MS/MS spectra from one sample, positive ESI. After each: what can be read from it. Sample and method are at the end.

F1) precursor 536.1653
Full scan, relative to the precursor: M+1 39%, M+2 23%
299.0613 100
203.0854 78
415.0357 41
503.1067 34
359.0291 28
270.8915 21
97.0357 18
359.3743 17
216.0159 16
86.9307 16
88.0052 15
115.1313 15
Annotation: Reads as siloxane background ion. A better scan would help confirm this. Confidence 0.93. It comes off at 25.4 min. Energy setting: 23.

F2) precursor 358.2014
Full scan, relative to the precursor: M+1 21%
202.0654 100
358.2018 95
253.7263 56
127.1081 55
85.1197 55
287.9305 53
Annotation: Best ion formula, uncertain: C21H28NO4+. A better scan would help confirm this. Some main peaks are unassigned, so the spectrum may be mixed. It comes off at 25.3 min. Energy setting: 23.

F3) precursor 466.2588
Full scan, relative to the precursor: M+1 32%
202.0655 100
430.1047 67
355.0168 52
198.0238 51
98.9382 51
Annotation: Best ion formula, uncertain: C28H36NO5+. Some main peaks are unassigned, so the spectrum may be mixed. It comes off at 25.4 min. Energy setting: 23.

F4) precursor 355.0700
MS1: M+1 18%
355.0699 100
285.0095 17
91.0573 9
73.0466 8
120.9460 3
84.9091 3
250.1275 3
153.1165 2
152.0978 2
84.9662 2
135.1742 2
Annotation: Reads as siloxane background ion. Confidence 0.95. It comes off at 25.3 min. Energy setting: 23.

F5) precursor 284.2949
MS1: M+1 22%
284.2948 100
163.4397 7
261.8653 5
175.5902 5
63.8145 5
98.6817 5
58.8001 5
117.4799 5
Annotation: Best ion formula, uncertain: C18H38NO+. This ion alone may not settle the call. It comes off at 25.3 min. Energy setting: 23.

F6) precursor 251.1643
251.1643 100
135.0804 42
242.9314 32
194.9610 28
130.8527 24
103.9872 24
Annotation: Best ion formula, uncertain: C15H23O3+. It comes off at 25.4 min. Energy setting: 23.

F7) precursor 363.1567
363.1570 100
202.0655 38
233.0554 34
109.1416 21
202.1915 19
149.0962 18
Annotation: Best ion formula, uncertain: C21H24NaO4+. This ion alone may not settle the call. It comes off at 25.3 min. Energy setting: 23.

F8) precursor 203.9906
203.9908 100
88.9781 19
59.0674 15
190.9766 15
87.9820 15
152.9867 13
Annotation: Reads as inorganic or metal-containing ion. Confidence 0.65. It comes off at 25.4 min. Energy setting: 23.

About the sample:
Sample origin: Homo sapiens
Mass spectrometer: Thermo Orbitrap Exploris 240
Study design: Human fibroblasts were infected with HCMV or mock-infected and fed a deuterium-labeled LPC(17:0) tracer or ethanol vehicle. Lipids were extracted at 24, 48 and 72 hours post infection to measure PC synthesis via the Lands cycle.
Sample: material: cultured fibroblast cells; strain: HFF-hTERT fibroblasts; time: 48 hours post infection; treatment: HCMV infection (TB40/E-GFP)
Project: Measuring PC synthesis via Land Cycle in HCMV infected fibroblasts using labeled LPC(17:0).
